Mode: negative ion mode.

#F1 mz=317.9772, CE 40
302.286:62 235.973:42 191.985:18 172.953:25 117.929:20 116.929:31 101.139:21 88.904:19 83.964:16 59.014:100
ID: Reads as salt cluster ion (C6H11NO8PNaK-). Confidence 0.83. Retention 3.2 min.

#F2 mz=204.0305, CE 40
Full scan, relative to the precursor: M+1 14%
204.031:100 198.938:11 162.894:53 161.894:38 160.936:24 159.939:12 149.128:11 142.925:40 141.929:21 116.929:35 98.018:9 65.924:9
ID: Reads as inorganic or metal-containing ion. Confidence 0.80. Retention 3.2 min.

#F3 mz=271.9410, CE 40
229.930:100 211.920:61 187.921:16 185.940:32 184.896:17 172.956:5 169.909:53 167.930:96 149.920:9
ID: Reads as inorganic or metal-containing ion. Confidence 0.80. Retention 3.2 min.

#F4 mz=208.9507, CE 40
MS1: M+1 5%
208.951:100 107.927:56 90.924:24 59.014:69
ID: Reads as inorganic or metal-containing ion. Confidence 0.80. Retention 3.2 min.

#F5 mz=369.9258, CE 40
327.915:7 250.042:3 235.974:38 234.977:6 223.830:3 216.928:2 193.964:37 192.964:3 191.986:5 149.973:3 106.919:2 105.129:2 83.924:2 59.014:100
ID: Reads as inorganic or metal-containing ion. Confidence 0.80. Retention 3.3 min.

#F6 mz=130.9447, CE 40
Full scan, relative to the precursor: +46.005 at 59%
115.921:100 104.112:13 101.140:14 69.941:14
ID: Reads as inorganic or metal-containing ion. Confidence 0.65. Retention 3.3 min.

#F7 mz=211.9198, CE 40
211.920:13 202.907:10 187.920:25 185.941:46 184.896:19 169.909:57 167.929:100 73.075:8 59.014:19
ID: Reads as inorganic or metal-containing ion. Confidence 0.80. Retention 3.3 min.

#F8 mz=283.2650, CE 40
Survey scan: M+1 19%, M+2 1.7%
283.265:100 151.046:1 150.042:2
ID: Ion formula C18H35O2-; adduct and structure open. Retention 3.3 min.

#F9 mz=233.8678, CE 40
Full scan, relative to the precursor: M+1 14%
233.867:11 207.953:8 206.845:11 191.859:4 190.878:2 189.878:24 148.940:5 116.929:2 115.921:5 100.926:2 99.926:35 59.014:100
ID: Reads as inorganic or metal-containing ion. Confidence 0.80. Retention 3.3 min.

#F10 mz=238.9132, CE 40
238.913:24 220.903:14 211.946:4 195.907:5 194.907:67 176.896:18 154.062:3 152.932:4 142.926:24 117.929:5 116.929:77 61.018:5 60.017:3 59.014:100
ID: Reads as inorganic or metal-containing ion. Confidence 0.80. Retention 3.4 min.

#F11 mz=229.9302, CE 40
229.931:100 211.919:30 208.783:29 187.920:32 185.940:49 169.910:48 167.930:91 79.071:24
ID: Reads as inorganic or metal-containing ion. Confidence 0.80. Retention 3.4 min.

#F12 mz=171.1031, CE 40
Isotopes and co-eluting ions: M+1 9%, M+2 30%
171.103:100[C9H15O3- precursor] 148.900:4 127.113:7[C8H15O- loss of CO2]
ID: Ion formula C9H15O3-; adduct and structure open. A better scan would help confirm this. Confidence 0.95. Retention 3.4 min.

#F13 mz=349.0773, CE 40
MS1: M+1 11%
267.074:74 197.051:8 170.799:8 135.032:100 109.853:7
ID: Candidate ion formulas, none certain: C18H13N4O2S- (80% of fragment height). Retention 3.4 min.

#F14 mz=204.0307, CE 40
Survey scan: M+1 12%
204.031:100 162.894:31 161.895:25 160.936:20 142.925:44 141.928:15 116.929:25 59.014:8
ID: Reads as inorganic or metal-containing ion. Confidence 0.80. Retention 3.4 min.

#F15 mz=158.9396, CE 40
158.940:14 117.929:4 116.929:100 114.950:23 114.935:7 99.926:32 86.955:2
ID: Reads as inorganic or metal-containing ion. Confidence 0.80. Retention 3.4 min.

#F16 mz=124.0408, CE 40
124.041:96[C6H6NO2- precursor] 94.030:100[C5H4NO- loss of CH2O] 66.035:43[C4H4N- loss of C2H2O2] 63.049:20
ID: Ion C6H6NO2-, likely [M-H]- of C6H7NO2; structure open. Confidence 0.90. Retention 3.4 min.
Chance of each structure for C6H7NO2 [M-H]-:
  5-(hydroxymethyl)-1H-pyrrole-2-carbaldehyde, O=Cc1ccc(CO)[nH]1, p=10%
  2-hydroxy-1-(1H-pyrrol-2-yl)ethanone, O=C(CO)c1ccc[nH]1 (in silico), p=6%
  6-(hydroxymethyl)pyridin-3-ol, OCc1ccc(O)cn1, p=5%
  not listed, p=79%

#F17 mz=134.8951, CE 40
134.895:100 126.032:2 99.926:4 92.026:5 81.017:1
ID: Reads as inorganic or metal-containing ion. A better scan would help confirm this. Confidence 0.78. Retention 3.4 min.

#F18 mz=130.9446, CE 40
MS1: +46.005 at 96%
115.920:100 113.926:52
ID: Reads as inorganic or metal-containing ion. Confidence 0.80. Retention 3.5 min.

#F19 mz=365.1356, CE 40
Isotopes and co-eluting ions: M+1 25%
365.138:57[C17H21N2O7- precursor] 297.760:43 245.094:100[C13H13N2O3- loss of C4H8O4] 170.127:45 130.067:41[C9H8N-] 62.079:46
ID: Ion C17H21N2O7-, likely [M-H]- of C17H22N2O7; structure open. A better scan would help confirm this. Confidence 0.92. Retention 3.5 min.
Chance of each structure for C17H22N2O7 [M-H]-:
  Tryptophan 2-C-mannoside, NC(Cc1c(C2OC(CO)C(O)C(O)C2O)[nH]c2ccccc12)C(=O)O, p=22%
  O=CC(NC(Cc1c[nH]c2ccccc12)C(=O)O)C(O)C(O)C(O)CO (in silico), p=5%
  O=C(NCCc1c[nH]c2ccccc12)C(=O)C(O)C(O)C(O)C(O)CO (in silico), p=4%
  not listed, p=69%

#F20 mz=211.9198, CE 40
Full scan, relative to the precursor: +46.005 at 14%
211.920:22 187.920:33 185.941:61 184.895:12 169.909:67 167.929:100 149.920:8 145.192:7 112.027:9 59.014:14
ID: Reads as inorganic or metal-containing ion. Confidence 0.80. Retention 3.5 min.

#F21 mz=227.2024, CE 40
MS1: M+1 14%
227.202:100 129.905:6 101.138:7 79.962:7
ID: Ion formula C14H27O2-; adduct and structure open. Retention 3.5 min.

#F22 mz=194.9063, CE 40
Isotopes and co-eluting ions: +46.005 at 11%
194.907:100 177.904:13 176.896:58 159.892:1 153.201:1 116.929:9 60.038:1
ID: Reads as inorganic or metal-containing ion. Confidence 0.80. Retention 3.5 min.

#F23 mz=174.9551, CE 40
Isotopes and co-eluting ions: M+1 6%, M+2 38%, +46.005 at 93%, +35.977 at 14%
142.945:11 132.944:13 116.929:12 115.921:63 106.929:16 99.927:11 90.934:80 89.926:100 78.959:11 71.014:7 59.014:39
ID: Reads as inorganic or metal-containing ion. Confidence 0.80. Retention 3.5 min.

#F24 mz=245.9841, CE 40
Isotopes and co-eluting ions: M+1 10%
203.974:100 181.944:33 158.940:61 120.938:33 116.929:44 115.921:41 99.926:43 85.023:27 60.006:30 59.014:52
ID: Reads as inorganic or metal-containing ion. Confidence 0.80. Retention 3.5 min.

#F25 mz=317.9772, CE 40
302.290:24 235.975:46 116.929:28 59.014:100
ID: Reads as salt cluster ion (C6H11NO8PNaK-). Confidence 0.85. Retention 3.5 min.

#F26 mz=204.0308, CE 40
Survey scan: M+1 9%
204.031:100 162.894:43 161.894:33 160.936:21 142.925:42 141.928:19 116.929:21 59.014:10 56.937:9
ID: Reads as inorganic or metal-containing ion. Confidence 0.80. Retention 3.6 min.

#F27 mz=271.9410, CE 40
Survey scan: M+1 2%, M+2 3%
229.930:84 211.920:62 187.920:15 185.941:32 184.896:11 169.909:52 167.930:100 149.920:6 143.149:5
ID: Reads as inorganic or metal-containing ion. Confidence 0.80. Retention 3.6 min.

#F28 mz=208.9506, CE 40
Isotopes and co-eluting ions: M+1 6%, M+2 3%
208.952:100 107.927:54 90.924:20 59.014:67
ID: Reads as inorganic or metal-containing ion. Confidence 0.80. Retention 3.6 min.

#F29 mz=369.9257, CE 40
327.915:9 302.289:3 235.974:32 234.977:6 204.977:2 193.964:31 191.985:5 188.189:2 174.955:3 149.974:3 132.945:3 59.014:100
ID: Reads as inorganic or metal-containing ion. Confidence 0.80. Retention 3.6 min.

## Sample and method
Species: Mus musculus
Mass spectrometer: Thermo Q Exactive HF hybrid Orbitrap
Strain: C57 (wild-type control for Shank3b)
Material: anterior cingulate cortex
Genotype: wild type
Run details: chromatography: Reversed phase; Thermo Hypersil GOLD aQ (100 x 2.1mm,1.9um); sample source: Anterior Cingulate Cortex; treatment: WT
Title: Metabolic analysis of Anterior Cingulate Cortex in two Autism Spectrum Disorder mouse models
